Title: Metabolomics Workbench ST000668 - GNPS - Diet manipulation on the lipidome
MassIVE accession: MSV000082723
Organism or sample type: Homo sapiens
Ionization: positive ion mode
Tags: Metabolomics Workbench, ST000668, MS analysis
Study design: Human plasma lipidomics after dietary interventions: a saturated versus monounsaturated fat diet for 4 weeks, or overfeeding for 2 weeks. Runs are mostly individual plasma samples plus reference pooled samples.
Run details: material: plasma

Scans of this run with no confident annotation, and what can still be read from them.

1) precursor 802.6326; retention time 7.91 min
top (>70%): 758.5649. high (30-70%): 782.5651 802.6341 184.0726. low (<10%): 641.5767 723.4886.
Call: Ion formula probably C45H89NO8P+.
Peaks:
802.6341: C45H89NO8P+ (precursor)
758.5649: C42H81NO8P+ (C3H8 lost)
184.0726: C5H15NO4P+

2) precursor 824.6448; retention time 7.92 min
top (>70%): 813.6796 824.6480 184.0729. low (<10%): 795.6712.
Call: Ion formula probably C48H91NO7P+.

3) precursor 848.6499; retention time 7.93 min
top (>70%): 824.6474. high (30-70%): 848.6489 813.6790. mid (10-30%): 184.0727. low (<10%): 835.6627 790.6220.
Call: Ion formula probably C50H91NO7P+.

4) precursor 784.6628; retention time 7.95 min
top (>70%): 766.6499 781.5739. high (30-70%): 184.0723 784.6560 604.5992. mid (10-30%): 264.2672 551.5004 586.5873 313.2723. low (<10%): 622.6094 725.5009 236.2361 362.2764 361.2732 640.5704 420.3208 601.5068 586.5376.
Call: Precursor loses H2O to 766.6499, C6H12O6 to 604.5992. Formula: undetermined. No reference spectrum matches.

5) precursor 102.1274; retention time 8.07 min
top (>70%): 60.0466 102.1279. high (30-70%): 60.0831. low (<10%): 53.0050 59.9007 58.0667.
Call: Ion formula probably C6H16N+. Much of the strong signal is not assigned to this ion.

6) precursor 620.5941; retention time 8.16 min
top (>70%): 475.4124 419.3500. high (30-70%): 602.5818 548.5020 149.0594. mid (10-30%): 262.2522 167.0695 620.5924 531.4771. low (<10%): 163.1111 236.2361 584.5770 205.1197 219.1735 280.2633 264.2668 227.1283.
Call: Ion formula probably C40H78NO3+. A better scan would help confirm this. Much of the strong signal is not assigned to this ion.

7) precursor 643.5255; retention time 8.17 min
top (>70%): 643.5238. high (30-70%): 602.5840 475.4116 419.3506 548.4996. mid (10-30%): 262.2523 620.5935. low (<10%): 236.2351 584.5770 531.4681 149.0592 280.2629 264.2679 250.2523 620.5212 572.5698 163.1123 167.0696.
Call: Ion formula probably C39H72NaO5+. A better scan would help confirm this.

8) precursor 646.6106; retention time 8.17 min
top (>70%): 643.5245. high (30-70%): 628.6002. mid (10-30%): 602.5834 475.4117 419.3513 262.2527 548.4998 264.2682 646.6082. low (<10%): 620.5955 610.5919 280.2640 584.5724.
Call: Composition C42H80NO3+; not identified further.
Peaks:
646.6082: C42H80NO3+ (precursor)
628.6002: C42H78NO2+ (H2O lost)
620.5955: C40H78NO3+ (C2H2 lost)
602.5834: C40H76NO2+ (C2H4O lost)
548.4998: C35H66NO3+ (C7H14 lost)
475.4117: C31H55O3+
419.3513: C27H47O3+
264.2682: C18H34N+
262.2527: C18H32N+

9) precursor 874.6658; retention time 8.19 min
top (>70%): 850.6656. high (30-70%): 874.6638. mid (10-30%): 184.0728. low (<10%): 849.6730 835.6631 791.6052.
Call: Ion formula probably C52H93NO7P+. A better scan would help confirm this.

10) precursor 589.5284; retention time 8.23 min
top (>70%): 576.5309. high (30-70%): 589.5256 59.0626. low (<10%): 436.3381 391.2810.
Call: Composition C37H69N2O3+; not identified further. This ion alone may not settle the call. Much of the strong signal is not assigned to this ion.

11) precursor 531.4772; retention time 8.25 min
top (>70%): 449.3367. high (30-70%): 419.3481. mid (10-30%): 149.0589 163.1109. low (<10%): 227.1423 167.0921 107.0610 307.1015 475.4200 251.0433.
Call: Ion formula probably C35H63O3+. A better scan would help confirm this. Much of the strong signal is not assigned to this ion.

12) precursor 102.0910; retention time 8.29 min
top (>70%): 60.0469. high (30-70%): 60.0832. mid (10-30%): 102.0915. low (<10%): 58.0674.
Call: Ion formula probably C5H12NO+. Much of the strong signal is not assigned to this ion.

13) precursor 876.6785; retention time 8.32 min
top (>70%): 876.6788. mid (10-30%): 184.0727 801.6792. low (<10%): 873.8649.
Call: Tentatively the lipid PC O-44:6 (C52H94NO7P, [M+H]+). A better scan would help confirm this.
Peaks:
876.6788: C52H95NO7P+ (precursor)
184.0727: C5H15NO4P+

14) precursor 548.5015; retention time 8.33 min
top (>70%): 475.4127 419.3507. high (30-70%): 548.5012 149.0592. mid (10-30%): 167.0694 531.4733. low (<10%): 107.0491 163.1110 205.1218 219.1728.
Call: Likely Irganox 1076, CCCCCCCCCCCCCCCCCCOC(=O)CCc1cc(C(C)(C)C)c(O)c(C(C)(C)C)c1 or a close isomer (C35H62O3, [M+NH4]+). Class: Fatty Acyls.
Candidates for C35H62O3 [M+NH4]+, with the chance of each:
0.77 Irganox 1076, CCCCCCCCCCCCCCCCCCOC(=O)CCc1cc(C(C)(C)C)c(O)c(C(C)(C)C)c1
0.03 octadecyl 3-(2,3-ditert-butyl-4-hydroxyphenyl)propanoate, CCCCCCCCCCCCCCCCCCOC(=O)CCc1ccc(O)c(C(C)(C)C)c1C(C)(C)C
0.20 something else
Peaks:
548.5012: C35H66NO3+ (precursor)
531.4733: C35H63O3+ (NH3 lost)
475.4127: C31H55O3+ (C4H11N lost)
419.3507: C27H47O3+
167.0694: C9H11O3+
163.1110: C11H15O+
149.0592: C9H9O2+
107.0491: C7H7O+

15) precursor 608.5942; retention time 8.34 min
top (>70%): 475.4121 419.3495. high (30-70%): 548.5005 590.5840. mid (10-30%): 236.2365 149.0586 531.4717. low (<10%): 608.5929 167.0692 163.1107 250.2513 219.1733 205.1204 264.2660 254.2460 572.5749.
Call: Ion formula probably C39H78NO3+. Much of the strong signal is not assigned to this ion.

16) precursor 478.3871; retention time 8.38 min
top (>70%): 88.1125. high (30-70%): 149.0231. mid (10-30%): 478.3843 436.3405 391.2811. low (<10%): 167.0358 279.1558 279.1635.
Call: Ion formula probably C29H52NO4+.
Peaks:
478.3843: C29H52NO4+ (precursor)
436.3405: C26H46NO4+ (C3H6 lost)
391.2811: C24H39O4+ (C5H13N lost)
149.0231: C8H5O3+
88.1125: C5H14N+

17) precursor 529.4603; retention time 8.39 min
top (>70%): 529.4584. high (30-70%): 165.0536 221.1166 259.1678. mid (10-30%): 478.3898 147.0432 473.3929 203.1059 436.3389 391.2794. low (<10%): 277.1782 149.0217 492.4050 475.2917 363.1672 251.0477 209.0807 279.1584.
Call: Tentatively CCCCCCCCCCCCCCCCCCOC(=O)C=Cc1cc(C(C)(C)C)c(O)c(C(C)(C)C)c1 or a related isomer (C35H60O3, [M+H]+). A better scan would help confirm this.
Candidates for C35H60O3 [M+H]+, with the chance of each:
0.63 CCCCCCCCCCCCCCCCCCOC(=O)C=Cc1cc(C(C)(C)C)c(O)c(C(C)(C)C)c1
0.37 something else
Peaks:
529.4584: C35H61O3+ (precursor)
277.1782: C17H25O3+
259.1678: C17H23O2+
221.1166: C13H17O3+
203.1059: C13H15O2+
165.0536: C9H9O3+
147.0432: C9H7O2+

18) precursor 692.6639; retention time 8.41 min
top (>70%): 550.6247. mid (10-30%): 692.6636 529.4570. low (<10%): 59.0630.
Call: Ranked ion formulas (unconfirmed): C43H86N3O3+ 0.30. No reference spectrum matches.

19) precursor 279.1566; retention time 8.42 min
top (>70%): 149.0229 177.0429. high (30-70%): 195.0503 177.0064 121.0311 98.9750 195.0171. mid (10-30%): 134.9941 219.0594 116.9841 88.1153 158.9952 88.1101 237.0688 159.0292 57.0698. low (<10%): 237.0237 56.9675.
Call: C16H23O4+; most likely C16H22O4 as [M+H]+. No structure assigned. Much of the strong signal is not assigned to this ion.

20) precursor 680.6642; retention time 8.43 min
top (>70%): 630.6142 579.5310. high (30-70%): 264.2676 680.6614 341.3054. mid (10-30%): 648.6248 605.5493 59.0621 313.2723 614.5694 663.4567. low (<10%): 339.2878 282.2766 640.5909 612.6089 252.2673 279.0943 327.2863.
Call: Ranked ion formulas (unconfirmed): C42H86N3O3+ 0.26. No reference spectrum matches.

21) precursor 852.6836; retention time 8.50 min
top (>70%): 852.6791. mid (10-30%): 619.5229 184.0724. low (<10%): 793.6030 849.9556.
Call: Tentatively the lipid PC O-42:4 (C50H94NO7P, [M+H]+).
Peaks:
852.6791: C50H95NO7P+ (precursor)
619.5229: C39H72O3P+
184.0724: C5H15NO4P+

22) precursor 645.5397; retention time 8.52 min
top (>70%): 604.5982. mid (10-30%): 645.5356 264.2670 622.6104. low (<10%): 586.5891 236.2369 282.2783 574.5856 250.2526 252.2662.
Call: Composition C39H74NaO5+; not identified further. This ion alone may not settle the call.

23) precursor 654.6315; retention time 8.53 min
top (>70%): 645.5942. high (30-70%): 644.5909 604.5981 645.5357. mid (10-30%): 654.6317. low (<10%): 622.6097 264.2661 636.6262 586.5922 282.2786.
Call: Likely inorganic or metal-containing ion.

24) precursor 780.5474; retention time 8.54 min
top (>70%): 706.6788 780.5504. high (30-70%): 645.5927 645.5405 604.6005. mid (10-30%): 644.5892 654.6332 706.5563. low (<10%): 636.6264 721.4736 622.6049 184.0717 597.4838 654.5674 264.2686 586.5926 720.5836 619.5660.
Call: Composition C42H80NNaO8P+; not identified further. This ion alone may not settle the call.

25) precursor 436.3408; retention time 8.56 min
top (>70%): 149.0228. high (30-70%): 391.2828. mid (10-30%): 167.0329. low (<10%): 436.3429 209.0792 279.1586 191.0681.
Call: Composition C26H46NO4+; not identified further. Class: Benzene and substituted derivatives. A better scan would help confirm this.
Peaks:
436.3429: C26H46NO4+ (precursor)
391.2828: C24H39O4+ (C2H7N lost)
279.1586: C16H23O4+
209.0792: C11H13O4+
167.0329: C8H7O4+
149.0228: C8H5O3+
